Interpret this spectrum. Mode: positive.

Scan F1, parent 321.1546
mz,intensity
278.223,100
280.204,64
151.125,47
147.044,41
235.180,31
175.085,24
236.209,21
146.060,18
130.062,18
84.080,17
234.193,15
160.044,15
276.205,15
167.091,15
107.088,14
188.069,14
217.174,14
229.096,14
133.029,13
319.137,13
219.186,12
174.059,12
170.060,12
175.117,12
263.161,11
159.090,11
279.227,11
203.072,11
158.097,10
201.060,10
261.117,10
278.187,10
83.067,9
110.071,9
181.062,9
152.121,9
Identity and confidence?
By mass alone: 158.097 C11H12N+, 84.080 C5H10N+. Possible markers: 84.080 (lysine or pipecolate immonium). No formula scored well. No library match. Observed at 2.9 min.

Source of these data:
Organism or sample type: Mus musculus
Instrument: maXis
Preparation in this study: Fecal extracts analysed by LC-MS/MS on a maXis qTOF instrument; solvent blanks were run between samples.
Time: 24 hours
Material: feces
Treatment: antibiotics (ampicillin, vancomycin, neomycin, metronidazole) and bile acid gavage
Method: maXis qTOF, LC-MS/MS
Dataset: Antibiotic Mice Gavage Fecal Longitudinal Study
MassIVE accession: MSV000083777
